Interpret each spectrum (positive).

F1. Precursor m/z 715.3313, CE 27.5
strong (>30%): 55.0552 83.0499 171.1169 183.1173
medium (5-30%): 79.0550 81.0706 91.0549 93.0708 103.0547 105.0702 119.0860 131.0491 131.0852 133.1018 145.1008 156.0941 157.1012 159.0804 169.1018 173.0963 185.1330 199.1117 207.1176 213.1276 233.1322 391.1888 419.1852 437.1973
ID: Low-mass fragments fit 171.1169 C13H15+, 169.1018 C13H13+, 159.0804 C11H11O+, 157.1012 C12H13+, 133.1018 C10H13+, 131.0491 C9H7O+, 119.0860 C9H11+, 105.0702 C8H9+, 103.0547 C8H7+, 91.0549 C7H7+, 83.0499 C5H7O+, 81.0706 C6H9+, 79.0550 C6H7+.

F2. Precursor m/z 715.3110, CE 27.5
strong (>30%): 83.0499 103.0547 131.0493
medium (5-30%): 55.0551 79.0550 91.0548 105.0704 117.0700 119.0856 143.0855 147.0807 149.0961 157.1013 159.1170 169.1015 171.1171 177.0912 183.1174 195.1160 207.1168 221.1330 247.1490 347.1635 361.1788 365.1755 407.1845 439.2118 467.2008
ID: Low-mass fragments fit 171.1171 C13H15+, 169.1015 C13H13+, 159.1170 C12H15+, 157.1013 C12H13+, 149.0961 C10H13O+, 143.0855 C11H11+, 119.0856 C9H11+, 117.0700 C9H9+, 105.0704 C8H9+, 103.0547 C8H7+, 91.0548 C7H7+, 83.0499 C5H7O+.

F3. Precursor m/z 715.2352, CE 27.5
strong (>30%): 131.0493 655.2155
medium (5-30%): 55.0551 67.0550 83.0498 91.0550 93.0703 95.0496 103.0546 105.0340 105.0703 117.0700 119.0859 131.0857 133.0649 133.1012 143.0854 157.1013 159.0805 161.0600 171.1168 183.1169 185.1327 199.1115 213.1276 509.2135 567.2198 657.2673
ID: Precursor loses C2H4O2 to 655.2155. Low-mass fragments fit 171.1168 C13H15+, 159.0805 C11H11O+, 157.1013 C12H13+, 133.1012 C10H13+, 131.0857 C10H11+, 119.0859 C9H11+, 117.0700 C9H9+, 105.0703 C8H9+, 103.0546 C8H7+, 95.0496 C6H7O+, 93.0703 C7H9+, 91.0550 C7H7+, 83.0498 C5H7O+. Ranked ion formulas (unconfirmed): C34H39N2O15+ 0.29.

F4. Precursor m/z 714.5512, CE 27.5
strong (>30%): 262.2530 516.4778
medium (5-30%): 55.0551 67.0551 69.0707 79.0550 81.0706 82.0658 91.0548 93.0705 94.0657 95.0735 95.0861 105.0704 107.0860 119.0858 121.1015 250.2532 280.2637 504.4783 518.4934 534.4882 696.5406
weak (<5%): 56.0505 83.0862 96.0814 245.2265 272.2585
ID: A weak lead: HexCer 34:2;O3, C40H75NO9, [M+H]+.
Fragment ions: m/z 55.0551 C4H7+; m/z 56.0505 C3H6N+; m/z 67.0551 C5H7+; m/z 69.0707 C5H9+; m/z 79.0550 C6H7+; m/z 81.0706 C6H9+; m/z 82.0658 C5H8N+; m/z 83.0862 C6H11+; m/z 91.0548 C7H7+; m/z 93.0705 C7H9+; m/z 94.0657 C6H8N+; m/z 95.0861 C7H11+; m/z 96.0814 C6H10N+; m/z 105.0704 C8H9+; m/z 107.0860 C8H11+; m/z 119.0858 C9H11+; m/z 121.1015 C9H13+; m/z 245.2265 C18H29+; m/z 250.2532 C17H32N+; m/z 262.2530 C18H32N+; m/z 272.2585 C16H34NO2+; m/z 280.2637 C18H34NO+; m/z 504.4783 C33H62NO2+; m/z 516.4778 C34H62NO2+; m/z 518.4934 C34H64NO2+; m/z 534.4882 C34H64NO3+; m/z 696.5406 C40H74NO8+ (loss of H2O)

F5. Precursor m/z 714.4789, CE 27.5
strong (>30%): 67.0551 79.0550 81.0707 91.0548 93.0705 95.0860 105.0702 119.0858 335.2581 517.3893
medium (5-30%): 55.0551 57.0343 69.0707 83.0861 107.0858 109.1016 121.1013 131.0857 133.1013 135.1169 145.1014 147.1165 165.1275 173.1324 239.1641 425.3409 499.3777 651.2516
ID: Low-mass fragments fit 173.1324 C13H17+, 165.1275 C11H17O+, 145.1014 C11H13+, 135.1169 C10H15+, 133.1013 C10H13+, 131.0857 C10H11+, 121.1013 C9H13+, 119.0858 C9H11+, 109.1016 C8H13+, 107.0858 C8H11+, 105.0702 C8H9+, 95.0860 C7H11+, 93.0705 C7H9+, 91.0548 C7H7+, 83.0861 C6H11+, 79.0550 C6H7+.

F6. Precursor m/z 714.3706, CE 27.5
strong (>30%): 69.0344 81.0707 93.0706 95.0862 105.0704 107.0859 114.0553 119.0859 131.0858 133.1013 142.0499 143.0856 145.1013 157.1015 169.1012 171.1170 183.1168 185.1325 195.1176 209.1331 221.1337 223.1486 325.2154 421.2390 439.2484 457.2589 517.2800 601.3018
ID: Low-mass fragments fit 171.1170 C13H15+, 169.1012 C13H13+, 157.1015 C12H13+, 145.1013 C11H13+, 143.0856 C11H11+, 142.0499 C6H8NO3+, 133.1013 C10H13+, 131.0858 C10H11+, 119.0859 C9H11+, 114.0553 C5H8NO2+, 107.0859 C8H11+, 105.0704 C8H9+, 95.0862 C7H11+, 93.0706 C7H9+.

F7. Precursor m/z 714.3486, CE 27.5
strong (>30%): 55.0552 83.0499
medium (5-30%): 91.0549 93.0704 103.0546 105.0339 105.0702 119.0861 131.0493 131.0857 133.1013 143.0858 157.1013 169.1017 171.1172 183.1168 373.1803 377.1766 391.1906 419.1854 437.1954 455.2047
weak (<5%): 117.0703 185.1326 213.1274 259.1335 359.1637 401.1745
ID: Tentative composition C38H52NO12+.
Fragment ions: m/z 55.0552 C4H7+; m/z 83.0499 C5H7O+; m/z 91.0549 C7H7+; m/z 93.0704 C7H9+; m/z 103.0546 C8H7+; m/z 105.0339 C7H5O+; m/z 105.0702 C8H9+; m/z 117.0703 C9H9+; m/z 119.0861 C9H11+; m/z 131.0493 C9H7O+; m/z 131.0857 C10H11+; m/z 133.1013 C10H13+; m/z 143.0858 C11H11+; m/z 157.1013 C12H13+; m/z 169.1017 C13H13+; m/z 171.1172 C13H15+; m/z 183.1168 C14H15+; m/z 185.1326 C14H17+; m/z 213.1274 C15H17O+; m/z 259.1335 C16H19O3+; m/z 373.1803 C25H25O3+; m/z 377.1766 C24H25O4+; m/z 391.1906 C25H27O4+; m/z 401.1745 C26H25O4+; m/z 419.1854 C26H27O5+

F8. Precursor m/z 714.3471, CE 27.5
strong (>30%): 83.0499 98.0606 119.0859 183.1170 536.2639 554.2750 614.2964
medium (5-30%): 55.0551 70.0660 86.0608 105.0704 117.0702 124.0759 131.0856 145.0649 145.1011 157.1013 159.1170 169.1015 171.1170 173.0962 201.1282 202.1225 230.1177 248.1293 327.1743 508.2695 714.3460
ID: Low-mass fragments fit 171.1170 C13H15+, 169.1015 C13H13+, 159.1170 C12H15+, 157.1013 C12H13+, 145.1011 C11H13+, 131.0856 C10H11+, 124.0759 C7H10NO+, 119.0859 C9H11+, 117.0702 C9H9+, 105.0704 C8H9+, 98.0606 C5H8NO+, 86.0608 C4H8NO+, 83.0499 C5H7O+. Ranked ion formulas (unconfirmed): C31H57NO15P+ 0.13.

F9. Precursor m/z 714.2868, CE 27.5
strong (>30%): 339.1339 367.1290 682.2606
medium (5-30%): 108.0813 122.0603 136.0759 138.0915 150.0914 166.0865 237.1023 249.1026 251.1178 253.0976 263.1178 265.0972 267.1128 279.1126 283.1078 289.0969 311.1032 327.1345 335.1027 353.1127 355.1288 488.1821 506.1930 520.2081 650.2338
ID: C35H44N3O13+; most likely C35H43N3O13 as [M+H]+. No structure assigned.
Fragment ions: m/z 108.0813 C7H10N+; m/z 122.0603 C7H8NO+; m/z 136.0759 C8H10NO+; m/z 138.0915 C8H12NO+; m/z 150.0914 C9H12NO+; m/z 166.0865 C9H12NO2+; m/z 237.1023 C15H13N2O+; m/z 249.1026 C16H13N2O+; m/z 251.1178 C16H15N2O+; m/z 253.0976 C15H13N2O2+; m/z 263.1178 C17H15N2O+; m/z 265.0972 C16H13N2O2+; m/z 267.1128 C16H15N2O2+; m/z 279.1126 C17H15N2O2+; m/z 283.1078 C16H15N2O3+; m/z 311.1032 C17H15N2O4+; m/z 327.1345 C18H19N2O4+; m/z 335.1027 C19H15N2O4+; m/z 339.1339 C19H19N2O4+; m/z 355.1288 C19H19N2O5+; m/z 367.1290 C20H19N2O5+; m/z 488.1821 C27H26N3O6+; m/z 506.1930 C27H28N3O7+; m/z 520.2081 C28H30N3O7+; m/z 682.2606 C34H40N3O12+ (loss of CH4O)

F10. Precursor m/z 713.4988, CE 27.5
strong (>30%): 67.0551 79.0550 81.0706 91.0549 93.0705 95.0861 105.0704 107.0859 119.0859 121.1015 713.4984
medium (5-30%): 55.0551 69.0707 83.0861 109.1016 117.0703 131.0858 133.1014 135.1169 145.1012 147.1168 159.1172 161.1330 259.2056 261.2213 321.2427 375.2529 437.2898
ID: Low-mass fragments fit 161.1330 C12H17+, 159.1172 C12H15+, 147.1168 C11H15+, 145.1012 C11H13+, 135.1169 C10H15+, 133.1014 C10H13+, 131.0858 C10H11+, 121.1015 C9H13+, 119.0859 C9H11+, 117.0703 C9H9+, 109.1016 C8H13+, 107.0859 C8H11+, 105.0704 C8H9+, 95.0861 C7H11+, 93.0705 C7H9+, 91.0549 C7H7+, 83.0861 C6H11+, 81.0706 C6H9+, 79.0550 C6H7+.

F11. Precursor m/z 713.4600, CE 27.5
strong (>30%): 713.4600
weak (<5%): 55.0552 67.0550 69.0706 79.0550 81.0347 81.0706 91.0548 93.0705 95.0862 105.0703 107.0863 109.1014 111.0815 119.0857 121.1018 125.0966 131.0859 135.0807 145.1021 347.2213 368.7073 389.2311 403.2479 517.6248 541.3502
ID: Low-mass fragments fit 145.1021 C11H13+, 135.0807 C9H11O+, 131.0859 C10H11+, 125.0966 C8H13O+, 121.1018 C9H13+, 119.0857 C9H11+, 109.1014 C8H13+, 107.0863 C8H11+, 105.0703 C8H9+, 95.0862 C7H11+, 93.0705 C7H9+, 91.0548 C7H7+, 81.0706 C6H9+, 79.0550 C6H7+, 69.0706 C5H9+.

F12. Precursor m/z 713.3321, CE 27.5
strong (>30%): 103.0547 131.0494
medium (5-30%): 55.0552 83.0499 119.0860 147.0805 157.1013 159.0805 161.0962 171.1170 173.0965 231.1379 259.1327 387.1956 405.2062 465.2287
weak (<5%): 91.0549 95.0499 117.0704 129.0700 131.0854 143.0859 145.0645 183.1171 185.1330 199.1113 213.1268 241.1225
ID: C42H49O10+; most likely C42H48O10 as [M+H]+. No structure assigned. Likely class: Prenol lipids.
Fragment ions: m/z 55.0552 C4H7+; m/z 83.0499 C5H7O+; m/z 91.0549 C7H7+; m/z 95.0499 C6H7O+; m/z 103.0547 C8H7+; m/z 119.0860 C9H11+; m/z 131.0494 C9H7O+; m/z 143.0859 C11H11+; m/z 145.0645 C10H9O+; m/z 147.0805 C10H11O+; m/z 157.1013 C12H13+; m/z 159.0805 C11H11O+; m/z 161.0962 C11H13O+; m/z 171.1170 C13H15+; m/z 173.0965 C12H13O+; m/z 183.1171 C14H15+; m/z 185.1330 C14H17+; m/z 199.1113 C14H15O+; m/z 231.1379 C15H19O2+; m/z 259.1327 C16H19O3+; m/z 387.1956 C26H27O3+; m/z 405.2062 C26H29O4+; m/z 465.2287 C28H33O6+

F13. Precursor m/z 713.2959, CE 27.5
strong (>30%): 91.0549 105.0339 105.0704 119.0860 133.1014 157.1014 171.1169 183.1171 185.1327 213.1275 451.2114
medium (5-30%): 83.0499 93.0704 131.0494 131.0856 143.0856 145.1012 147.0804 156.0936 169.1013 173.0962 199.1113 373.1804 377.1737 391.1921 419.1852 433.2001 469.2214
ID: Ranked ion formulas (unconfirmed): C41H45O11+ 0.73. If right, neutral C41H44O11, [M+H]+. Under C41H45O11+: fragment formulas: 451.2114 C27H31O6+, 419.1852 C26H27O5+, 391.1921 C25H27O4+, 373.1804 C25H25O3+, 213.1275 C15H17O+, 185.1327 C14H17+, 183.1171 C14H15+, 173.0962 C12H13O+, 171.1169 C13H15+, 169.1013 C13H13+, 157.1014 C12H13+, 147.0804 C10H11O+, 145.1012 C11H13+, 143.0856 C11H11+, 133.1014 C10H13+, 131.0856 C10H11+, 131.0494 C9H7O+, 119.0860 C9H11+, 105.0704 C8H9+, 105.0339 C7H5O+, 93.0704 C7H9+, 91.0549 C7H7+, 83.0499 C5H7O+.

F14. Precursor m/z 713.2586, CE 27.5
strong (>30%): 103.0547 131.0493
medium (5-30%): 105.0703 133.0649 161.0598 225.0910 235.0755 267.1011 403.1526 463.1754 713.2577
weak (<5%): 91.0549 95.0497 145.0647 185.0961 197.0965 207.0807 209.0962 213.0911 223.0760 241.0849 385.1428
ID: Tentative composition C40H41O12+.
Fragment ions: m/z 95.0497 C6H7O+; m/z 103.0547 C8H7+; m/z 105.0703 C8H9+; m/z 131.0493 C9H7O+; m/z 133.0649 C9H9O+; m/z 161.0598 C10H9O2+; m/z 197.0965 C14H13O+; m/z 213.0911 C14H13O2+; m/z 225.0910 C15H13O2+; m/z 235.0755 C16H11O2+; m/z 463.1754 C27H27O7+; m/z 713.2577 C40H41O12+ (precursor)

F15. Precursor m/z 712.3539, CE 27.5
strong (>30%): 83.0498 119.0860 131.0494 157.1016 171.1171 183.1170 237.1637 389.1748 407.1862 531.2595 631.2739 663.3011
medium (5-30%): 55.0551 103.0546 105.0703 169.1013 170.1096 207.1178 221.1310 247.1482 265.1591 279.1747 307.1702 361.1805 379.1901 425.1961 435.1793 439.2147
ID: Tentative composition C35H54NO14+.
Fragment ions: m/z 55.0551 C4H7+; m/z 83.0498 C5H7O+; m/z 103.0546 C8H7+; m/z 105.0703 C8H9+; m/z 119.0860 C9H11+; m/z 131.0494 C9H7O+; m/z 157.1016 C12H13+; m/z 169.1013 C13H13+; m/z 170.1096 C13H14+•; m/z 171.1171 C13H15+; m/z 183.1170 C14H15+; m/z 207.1178 C16H15+; m/z 237.1637 C18H21+; m/z 247.1482 C19H19+; m/z 265.1591 C19H21O+; m/z 279.1747 C20H23O+; m/z 307.1702 C21H23O2+; m/z 361.1805 C24H25O3+; m/z 389.1748 C25H25O4+; m/z 531.2595 C29H39O9+; m/z 663.3011 C34H47O13+ (loss of CH7NO)

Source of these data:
Study organism: Melia azedarach
MS platform: Q Exactive
Title: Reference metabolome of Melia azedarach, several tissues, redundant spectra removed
